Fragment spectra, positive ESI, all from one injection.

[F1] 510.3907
510.3920 -> 67 precursor
184.0733 -> 21 C5H15NO4P+
104.1068 -> 100 C5H14NO+
Which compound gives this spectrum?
Likely the lipid LPC O-18:0 (C26H56NO6P, [M+H]+). Eluted at 10.0 min.

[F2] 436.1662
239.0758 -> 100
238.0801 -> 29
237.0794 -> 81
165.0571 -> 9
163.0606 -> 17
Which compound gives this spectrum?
Best ion formula, uncertain: C24H23FN3O4+. A better scan would help confirm this. Eluted at 10.0 min.

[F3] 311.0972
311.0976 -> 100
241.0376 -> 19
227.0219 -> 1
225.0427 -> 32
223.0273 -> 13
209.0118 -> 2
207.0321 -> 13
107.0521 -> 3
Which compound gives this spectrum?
Likely siloxane background ion. Eluted at 10.1 min.

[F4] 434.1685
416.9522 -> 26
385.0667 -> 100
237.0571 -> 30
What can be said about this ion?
Best ion formula, uncertain: C22H26F2N3O2S+. A better scan would help confirm this. Much of the strong signal is not assigned to this ion. Eluted at 10.1 min.

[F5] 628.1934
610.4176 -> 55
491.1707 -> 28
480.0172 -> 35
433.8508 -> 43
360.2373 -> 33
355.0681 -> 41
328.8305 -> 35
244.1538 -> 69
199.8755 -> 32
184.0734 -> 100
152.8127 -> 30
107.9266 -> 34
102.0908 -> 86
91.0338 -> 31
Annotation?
Likely siloxane background ion. A better scan would help confirm this. Eluted at 10.2 min.

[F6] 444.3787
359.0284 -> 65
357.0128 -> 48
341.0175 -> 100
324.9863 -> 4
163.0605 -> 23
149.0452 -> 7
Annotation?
Likely siloxane background ion. Eluted at 10.2 min.

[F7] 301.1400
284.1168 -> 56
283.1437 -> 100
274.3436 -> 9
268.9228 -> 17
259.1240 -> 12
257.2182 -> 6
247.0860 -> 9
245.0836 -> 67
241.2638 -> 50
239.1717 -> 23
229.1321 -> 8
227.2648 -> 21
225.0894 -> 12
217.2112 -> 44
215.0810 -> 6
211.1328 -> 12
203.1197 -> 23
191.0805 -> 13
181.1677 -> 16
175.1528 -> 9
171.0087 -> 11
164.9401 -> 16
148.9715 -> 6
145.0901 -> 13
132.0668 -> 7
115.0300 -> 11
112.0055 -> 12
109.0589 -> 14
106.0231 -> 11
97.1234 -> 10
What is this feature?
Best ion formula, uncertain: C16H22NaO4+. A better scan would help confirm this. Eluted at 10.3 min.

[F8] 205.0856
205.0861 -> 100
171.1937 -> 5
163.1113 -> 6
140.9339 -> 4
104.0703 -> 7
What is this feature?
Best ion formula, uncertain: C12H13O3+. Eluted at 10.3 min.

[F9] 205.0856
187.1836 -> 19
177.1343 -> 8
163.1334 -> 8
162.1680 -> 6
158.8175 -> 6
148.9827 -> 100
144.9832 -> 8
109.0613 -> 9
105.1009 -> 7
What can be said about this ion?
Ion formula C12H13O3+; adduct and structure open. A better scan would help confirm this. Much of the strong signal is not assigned to this ion. Eluted at 10.3 min.

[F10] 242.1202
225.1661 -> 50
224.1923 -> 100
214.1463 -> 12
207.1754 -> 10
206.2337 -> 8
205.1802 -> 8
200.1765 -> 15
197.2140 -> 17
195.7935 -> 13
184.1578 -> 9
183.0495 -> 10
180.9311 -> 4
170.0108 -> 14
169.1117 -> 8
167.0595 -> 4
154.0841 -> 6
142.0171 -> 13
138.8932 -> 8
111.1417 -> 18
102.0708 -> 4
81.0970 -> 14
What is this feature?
Best ion formula, uncertain: C12H20NO2S+. A better scan would help confirm this. Much of the strong signal is not assigned to this ion. Eluted at 10.4 min.

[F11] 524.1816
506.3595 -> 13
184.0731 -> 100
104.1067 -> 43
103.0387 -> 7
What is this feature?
Low-mass fragments fit 104.1067 C5H14NO+, 103.0387 C4H7O3+. No confident formula. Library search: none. Eluted at 10.4 min.

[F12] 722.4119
722.4133 -> 100 precursor
532.2784 -> 42
213.1251 -> 14 C13H18NaO+
What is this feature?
[M+Na]+ of C42H57N3O6; best candidate, uncertain: Antioxidant TH-1790, Cc1cc(C(C)(C)C)c(O)c(C)c1Cn1c(=O)n(Cc2c(C)cc(C(C)(C)C)c(O)c2C)c(=O)n(Cc2c(C)cc(C(C)(C)C)c(O)c2C)c1=O. Class: Benzene and substituted derivatives. Eluted at 10.5 min.
Ranked candidates for C42H57N3O6 [M+Na]+: Antioxidant TH-1790, Cc1cc(C(C)(C)C)c(O)c(C)c1Cn1c(=O)n(Cc2c(C)cc(C(C)(C)C)c(O)c2C)c(=O)n(Cc2c(C)cc(C(C)(C)C)c(O)c2C)c1=O, p=0.57 | CCc1cc(Cn2c(=O)n(Cc3cc(CC)c(O)c(C(C)(C)C)c3)c(=O)n(Cc3cc(CC)c(O)c(C(C)(C)C)c3)c2=O)cc(C(C)(C)C)c1O, p=0.04 | CC(C)c1cc(Cn2c(=O)n(Cc3cc(C(C)C)c(O)c(C(C)C)c3)c(=O)n(Cc3cc(C(C)C)c(O)c(C(C)C)c3)c2=O)cc(C(C)C)c1O, p=0.04 | other, p=0.35

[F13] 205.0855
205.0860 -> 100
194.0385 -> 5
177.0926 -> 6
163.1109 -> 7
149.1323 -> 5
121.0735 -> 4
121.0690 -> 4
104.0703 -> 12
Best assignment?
Best ion formula, uncertain: C12H13O3+. A better scan would help confirm this. Eluted at 10.6 min.

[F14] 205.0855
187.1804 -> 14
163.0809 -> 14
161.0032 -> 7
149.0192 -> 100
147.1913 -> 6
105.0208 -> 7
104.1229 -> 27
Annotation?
Best ion formula, uncertain: C12H13O3+. A better scan would help confirm this. Much of the strong signal is not assigned to this ion. Eluted at 10.6 min.

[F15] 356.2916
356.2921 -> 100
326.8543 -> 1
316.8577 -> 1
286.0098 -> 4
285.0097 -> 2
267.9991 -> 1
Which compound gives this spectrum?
Ion formula C22H39NNaO+; adduct and structure open. This ion alone may not settle the call. Eluted at 10.6 min.

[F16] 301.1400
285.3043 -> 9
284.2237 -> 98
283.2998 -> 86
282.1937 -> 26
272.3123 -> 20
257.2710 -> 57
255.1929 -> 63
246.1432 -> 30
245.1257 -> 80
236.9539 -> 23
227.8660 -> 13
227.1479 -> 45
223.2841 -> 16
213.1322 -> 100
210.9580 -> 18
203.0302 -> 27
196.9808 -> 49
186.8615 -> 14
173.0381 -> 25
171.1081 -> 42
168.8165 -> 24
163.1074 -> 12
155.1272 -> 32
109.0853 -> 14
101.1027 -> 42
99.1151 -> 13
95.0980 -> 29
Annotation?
Best ion formula, uncertain: C16H22NaO4+. A better scan would help confirm this. Eluted at 10.7 min.

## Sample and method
Mass spectrometer: LTQ Velos ETD
Run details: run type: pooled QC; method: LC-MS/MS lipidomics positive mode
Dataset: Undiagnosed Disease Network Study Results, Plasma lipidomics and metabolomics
